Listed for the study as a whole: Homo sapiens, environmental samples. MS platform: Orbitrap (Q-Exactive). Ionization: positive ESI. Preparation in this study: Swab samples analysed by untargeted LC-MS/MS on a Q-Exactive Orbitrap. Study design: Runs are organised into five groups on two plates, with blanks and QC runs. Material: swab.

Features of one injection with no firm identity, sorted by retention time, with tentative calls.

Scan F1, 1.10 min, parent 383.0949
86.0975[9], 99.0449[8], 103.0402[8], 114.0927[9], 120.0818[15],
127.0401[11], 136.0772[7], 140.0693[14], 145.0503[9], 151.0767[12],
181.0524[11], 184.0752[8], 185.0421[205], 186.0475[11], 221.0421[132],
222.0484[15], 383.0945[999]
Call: Likely Benzoic acid + 1O, 2MeO, O-Hex, COc1cc(C(=O)OC2OC(CO)C(O)C(O)C2O)cc(OC)c1O or a close isomer (C15H20O10, [M+Na]+). Likely class: Tannins.
Ranked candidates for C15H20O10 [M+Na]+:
Benzoic acid + 1O, 2MeO, O-Hex, COc1cc(C(=O)OC2OC(CO)C(O)C(O)C2O)cc(OC)c1O, p=0.13
Glucosyringic acid, COc1cc(C(=O)O)cc(OC)c1OC1OC(CO)C(O)C(O)C1O, p=0.04
something else, p=0.83
Assigned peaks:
383.0945: precursor
221.0421: C9H10NaO5+
185.0421: C6H10NaO5+
145.0503: C6H9O4+

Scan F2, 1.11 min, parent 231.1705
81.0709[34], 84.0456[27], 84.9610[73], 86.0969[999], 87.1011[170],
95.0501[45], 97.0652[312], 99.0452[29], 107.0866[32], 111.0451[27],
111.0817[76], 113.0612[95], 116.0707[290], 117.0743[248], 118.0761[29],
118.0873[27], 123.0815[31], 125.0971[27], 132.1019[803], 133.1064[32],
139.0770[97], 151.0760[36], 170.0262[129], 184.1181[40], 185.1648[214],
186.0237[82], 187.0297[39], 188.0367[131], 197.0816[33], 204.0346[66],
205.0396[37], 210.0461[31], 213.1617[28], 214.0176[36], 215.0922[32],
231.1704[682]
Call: C11H23N2O3+; most likely C11H22N2O3 as [M+H]+. No structure assigned. A better scan would help confirm this.
Ranked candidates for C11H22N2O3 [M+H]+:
2-(5-aminopentanoylamino)-4-methylpentanoic acid, CC(C)CC(NC(=O)CCCCN)C(=O)O, p=0.19
Valylleucine, CC(C)CC(NC(=O)C(N)C(C)C)C(=O)O, p=0.04
something else, p=0.77
Assigned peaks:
231.1704: precursor
185.1648: C10H21N2O+ (CH2O2 lost)
132.1019: C6H14NO2+ (C5H9NO lost)
116.0707: C5H10NO2+
97.0652: C6H9O+
95.0501: C6H7O+
86.0969: C5H12N+

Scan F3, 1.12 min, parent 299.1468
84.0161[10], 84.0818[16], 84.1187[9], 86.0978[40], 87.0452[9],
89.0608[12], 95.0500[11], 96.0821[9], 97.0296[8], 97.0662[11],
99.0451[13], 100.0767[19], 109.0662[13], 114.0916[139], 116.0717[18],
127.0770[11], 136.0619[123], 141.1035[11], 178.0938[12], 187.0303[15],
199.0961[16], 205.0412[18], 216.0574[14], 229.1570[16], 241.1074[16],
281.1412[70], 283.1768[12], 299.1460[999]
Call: Small ions: 136.0619 C5H6N5+, 114.0916 C6H12NO+. Commonly read as 136.0619 (protonated adenine), though other structures fit.

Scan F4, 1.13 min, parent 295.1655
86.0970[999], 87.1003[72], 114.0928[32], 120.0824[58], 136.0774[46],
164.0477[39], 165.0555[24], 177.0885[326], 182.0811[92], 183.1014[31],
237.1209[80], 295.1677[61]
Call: Likely H-Leu-Tyr-OH, CC(C)CC(N)C(=O)NC(Cc1ccc(O)cc1)C(=O)O or a close isomer (C15H22N2O4, [M+H]+). A better scan would help confirm this.
Ranked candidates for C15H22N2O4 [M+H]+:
Ile-Tyr, CCC(C)C(N)C(=O)NC(Cc1ccc(O)cc1)C(=O)O, p=0.24
H-Leu-Tyr-OH, CC(C)CC(N)C(=O)NC(Cc1ccc(O)cc1)C(=O)O, p=0.10
something else, p=0.66
Assigned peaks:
295.1677: precursor
182.0811: C9H12NO3+
86.0970: C5H12N+

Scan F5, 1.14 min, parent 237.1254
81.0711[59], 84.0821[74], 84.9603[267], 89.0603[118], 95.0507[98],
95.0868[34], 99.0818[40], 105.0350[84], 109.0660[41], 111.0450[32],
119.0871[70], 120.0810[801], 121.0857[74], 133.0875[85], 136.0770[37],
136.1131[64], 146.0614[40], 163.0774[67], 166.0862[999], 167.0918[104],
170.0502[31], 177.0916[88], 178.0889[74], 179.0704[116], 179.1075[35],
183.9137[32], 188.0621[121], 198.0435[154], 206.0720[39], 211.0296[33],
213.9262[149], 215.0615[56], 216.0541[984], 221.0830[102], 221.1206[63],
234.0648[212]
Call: Small ions: 120.0810 C8H10N+, 89.0603 C4H9O2+. Commonly read as 120.0810 (phenylalanine immonium), though other structures fit.

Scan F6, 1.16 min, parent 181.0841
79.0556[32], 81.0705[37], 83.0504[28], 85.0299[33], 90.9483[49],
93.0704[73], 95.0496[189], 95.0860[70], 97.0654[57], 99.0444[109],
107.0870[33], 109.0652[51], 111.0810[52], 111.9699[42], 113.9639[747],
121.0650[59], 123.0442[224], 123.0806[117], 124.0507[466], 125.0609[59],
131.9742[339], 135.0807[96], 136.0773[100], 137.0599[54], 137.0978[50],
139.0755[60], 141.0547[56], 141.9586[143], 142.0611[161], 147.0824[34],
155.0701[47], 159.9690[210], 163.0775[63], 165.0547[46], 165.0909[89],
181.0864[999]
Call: C10H13O3+; most likely C10H12O3 as [M+H]+. No structure assigned.

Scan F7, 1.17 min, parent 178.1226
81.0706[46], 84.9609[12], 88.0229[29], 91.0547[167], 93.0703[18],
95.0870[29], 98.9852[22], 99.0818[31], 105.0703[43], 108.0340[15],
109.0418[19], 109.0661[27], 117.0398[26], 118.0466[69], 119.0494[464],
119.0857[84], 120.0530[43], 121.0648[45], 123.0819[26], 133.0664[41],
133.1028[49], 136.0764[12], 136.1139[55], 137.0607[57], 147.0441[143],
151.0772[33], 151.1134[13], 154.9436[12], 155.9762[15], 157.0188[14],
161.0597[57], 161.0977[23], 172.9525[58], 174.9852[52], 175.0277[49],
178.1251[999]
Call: Neutral losses: C3H9N to 119.0494. Small ions: 121.0648 C8H9O+, 119.0857 C9H11+, 105.0703 C8H9+, 91.0547 C7H7+, 81.0706 C6H9+. Commonly read as 91.0547 (benzyl or tropylium), though other structures fit.

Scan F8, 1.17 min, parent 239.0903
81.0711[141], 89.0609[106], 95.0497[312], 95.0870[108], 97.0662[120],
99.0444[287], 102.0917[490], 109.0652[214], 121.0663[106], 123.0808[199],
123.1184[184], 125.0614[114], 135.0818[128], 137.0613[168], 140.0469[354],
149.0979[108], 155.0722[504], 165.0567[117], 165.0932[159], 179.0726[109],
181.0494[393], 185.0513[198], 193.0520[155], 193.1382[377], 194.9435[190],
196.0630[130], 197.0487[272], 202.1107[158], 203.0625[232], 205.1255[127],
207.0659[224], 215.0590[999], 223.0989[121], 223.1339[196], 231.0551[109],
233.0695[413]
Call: Ion formula probably C12H15O5+. A better scan would help confirm this. Much of the strong signal is not assigned to this ion.

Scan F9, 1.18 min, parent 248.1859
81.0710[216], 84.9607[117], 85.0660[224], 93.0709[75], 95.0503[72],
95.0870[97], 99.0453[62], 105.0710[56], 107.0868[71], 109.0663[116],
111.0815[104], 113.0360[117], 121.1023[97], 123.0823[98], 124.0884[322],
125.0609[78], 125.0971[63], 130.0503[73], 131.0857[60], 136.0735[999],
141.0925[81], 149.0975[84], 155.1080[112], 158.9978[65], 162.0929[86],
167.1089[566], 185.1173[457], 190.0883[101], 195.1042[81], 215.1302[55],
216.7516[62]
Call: Ion formula probably C12H26NO4+.
Assigned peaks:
185.1173: C10H17O3+ (C2H9NO lost)
131.0857: C10H11+
111.0815: C7H11O+
93.0709: C7H9+

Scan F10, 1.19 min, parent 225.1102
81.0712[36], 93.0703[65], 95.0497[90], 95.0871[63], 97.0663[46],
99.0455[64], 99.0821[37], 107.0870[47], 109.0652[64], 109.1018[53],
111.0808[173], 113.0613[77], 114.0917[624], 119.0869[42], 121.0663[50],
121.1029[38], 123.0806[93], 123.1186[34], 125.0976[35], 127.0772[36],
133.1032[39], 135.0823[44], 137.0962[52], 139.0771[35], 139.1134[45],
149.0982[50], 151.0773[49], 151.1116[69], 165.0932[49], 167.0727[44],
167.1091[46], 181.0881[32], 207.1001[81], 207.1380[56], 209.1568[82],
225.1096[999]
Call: Ion formula probably C10H18NaO4+. A better scan would help confirm this.

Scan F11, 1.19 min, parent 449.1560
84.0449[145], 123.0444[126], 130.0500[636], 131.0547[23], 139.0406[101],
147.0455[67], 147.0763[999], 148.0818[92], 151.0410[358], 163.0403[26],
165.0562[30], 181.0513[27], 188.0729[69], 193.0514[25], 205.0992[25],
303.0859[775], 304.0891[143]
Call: C21H25N2O9+; most likely C21H24N2O9 as [M+H]+. No structure assigned.
Ranked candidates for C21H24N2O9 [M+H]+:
NC(=O)CCC(NCc1c(O)cc(O)c2c1OC(c1ccc(O)c(O)c1)C(O)C2)C(=O)O (in silico), p=0.15
something else, p=0.85
Assigned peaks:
303.0859: C16H15O6+
147.0763: C5H11N2O3+
130.0500: C5H8NO3+
123.0444: C7H7O2+
84.0449: C4H6NO+

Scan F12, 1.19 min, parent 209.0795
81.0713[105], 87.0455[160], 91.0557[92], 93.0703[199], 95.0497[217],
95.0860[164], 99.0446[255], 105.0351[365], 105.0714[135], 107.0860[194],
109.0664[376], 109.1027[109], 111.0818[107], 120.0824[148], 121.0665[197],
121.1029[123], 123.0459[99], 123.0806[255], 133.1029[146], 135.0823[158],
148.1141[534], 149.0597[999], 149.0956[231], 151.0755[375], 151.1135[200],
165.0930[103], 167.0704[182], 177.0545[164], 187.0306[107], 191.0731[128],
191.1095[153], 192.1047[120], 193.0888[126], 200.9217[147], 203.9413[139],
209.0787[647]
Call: Neutral losses: CH4O to 177.0545, C2H4O2 to 149.0597. Small ions: 107.0860 C8H11+, 99.0446 C5H7O2+, 95.0860 C7H11+, 95.0497 C6H7O+, 93.0703 C7H9+.

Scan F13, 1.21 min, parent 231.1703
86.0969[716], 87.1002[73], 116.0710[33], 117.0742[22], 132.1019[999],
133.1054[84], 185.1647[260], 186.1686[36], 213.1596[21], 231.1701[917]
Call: C11H23N2O3+; most likely C11H22N2O3 as [M+H]+. No structure assigned.
Ranked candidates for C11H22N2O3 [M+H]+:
Valylleucine, CC(C)CC(NC(=O)C(N)C(C)C)C(=O)O, p=0.25
ValylIsoleucine, CCC(C)C(NC(=O)C(N)C(C)C)C(=O)O, p=0.11
Leucylvaline, CC(C)CC(N)C(=O)NC(C(=O)O)C(C)C, p=0.04
something else, p=0.60
Assigned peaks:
231.1701: precursor
185.1647: C10H21N2O+ (CH2O2 lost)
132.1019: C6H14NO2+ (C5H9NO lost)
86.0969: C5H12N+

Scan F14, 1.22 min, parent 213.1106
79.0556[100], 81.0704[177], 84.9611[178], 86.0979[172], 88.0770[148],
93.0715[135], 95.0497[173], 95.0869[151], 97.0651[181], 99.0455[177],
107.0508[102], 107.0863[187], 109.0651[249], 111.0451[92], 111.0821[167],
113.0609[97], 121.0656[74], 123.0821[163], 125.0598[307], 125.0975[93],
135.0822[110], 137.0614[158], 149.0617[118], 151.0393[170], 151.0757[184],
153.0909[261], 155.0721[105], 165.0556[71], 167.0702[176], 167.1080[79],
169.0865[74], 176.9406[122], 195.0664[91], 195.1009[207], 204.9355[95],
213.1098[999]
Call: Neutral losses: H2O to 195.1009, C2H6O to 167.0702, C2H4O2 to 153.0909. Small ions: 169.0865 C9H13O3+, 125.0598 C7H9O2+, 109.0651 C7H9O+, 97.0651 C6H9O+, 81.0704 C6H9+.

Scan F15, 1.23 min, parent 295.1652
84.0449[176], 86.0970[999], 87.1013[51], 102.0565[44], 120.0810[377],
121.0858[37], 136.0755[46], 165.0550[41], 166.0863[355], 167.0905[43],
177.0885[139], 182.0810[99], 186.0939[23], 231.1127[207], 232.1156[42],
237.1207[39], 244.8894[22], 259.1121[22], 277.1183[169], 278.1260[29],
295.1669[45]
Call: Tentatively H-Leu-Tyr-OH, CC(C)CC(N)C(=O)NC(Cc1ccc(O)cc1)C(=O)O or a related isomer (C15H22N2O4, [M+H]+).
Ranked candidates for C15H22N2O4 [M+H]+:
H-Leu-Tyr-OH, CC(C)CC(N)C(=O)NC(Cc1ccc(O)cc1)C(=O)O, p=0.54
Ile-Tyr, CCC(C)C(N)C(=O)NC(Cc1ccc(O)cc1)C(=O)O, p=0.11
something else, p=0.35
Assigned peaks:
295.1669: precursor
231.1127: C13H15N2O2+ (C2H8O2 lost)
182.0810: C9H12NO3+
166.0863: C9H12NO2+
165.0550: C9H9O3+
136.0755: C8H10NO+
120.0810: C8H10N+
86.0970: C5H12N+
84.0449: C4H6NO+

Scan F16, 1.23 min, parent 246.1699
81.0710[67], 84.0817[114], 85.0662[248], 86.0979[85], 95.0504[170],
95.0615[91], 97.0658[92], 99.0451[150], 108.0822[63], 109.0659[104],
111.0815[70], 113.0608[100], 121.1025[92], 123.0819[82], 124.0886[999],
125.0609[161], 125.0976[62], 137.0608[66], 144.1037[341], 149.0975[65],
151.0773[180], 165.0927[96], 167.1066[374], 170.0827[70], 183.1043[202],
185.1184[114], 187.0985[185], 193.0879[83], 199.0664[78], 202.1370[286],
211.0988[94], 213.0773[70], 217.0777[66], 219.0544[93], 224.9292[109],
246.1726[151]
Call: Ion formula C12H24NO4+; adduct and structure open.
